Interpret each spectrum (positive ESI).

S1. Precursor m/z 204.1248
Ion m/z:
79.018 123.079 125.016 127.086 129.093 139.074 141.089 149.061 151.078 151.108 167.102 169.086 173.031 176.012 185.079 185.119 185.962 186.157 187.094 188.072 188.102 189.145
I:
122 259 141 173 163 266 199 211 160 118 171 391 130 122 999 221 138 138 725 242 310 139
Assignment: Precursor loses C2H5NO2 to 129.093. Eluted at 1.0 min.

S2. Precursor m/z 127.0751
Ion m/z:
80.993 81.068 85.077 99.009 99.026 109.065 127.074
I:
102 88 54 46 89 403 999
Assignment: Likely formula C7H10O2 ([M+H]+, ion C7H11O2+). (p = 0.89). Eluted at 1.7 min.
Peak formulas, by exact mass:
  127.074 = C7H11O2+ (precursor)
  109.065 = C7H9O+ (H2O lost)

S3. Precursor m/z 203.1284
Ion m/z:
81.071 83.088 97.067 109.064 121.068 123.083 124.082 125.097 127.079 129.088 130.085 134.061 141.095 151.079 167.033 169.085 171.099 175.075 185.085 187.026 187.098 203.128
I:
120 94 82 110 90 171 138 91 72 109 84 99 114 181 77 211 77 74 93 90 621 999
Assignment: Best ion formula, uncertain: C10H19O4+. A better scan would help confirm this. Eluted at 2.3 min.

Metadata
Mass spectrometer: maXis
Study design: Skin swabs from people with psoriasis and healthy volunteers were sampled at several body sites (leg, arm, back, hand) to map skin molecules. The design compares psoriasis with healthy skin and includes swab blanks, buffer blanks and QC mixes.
Sample metadata: run type: blank
Dataset: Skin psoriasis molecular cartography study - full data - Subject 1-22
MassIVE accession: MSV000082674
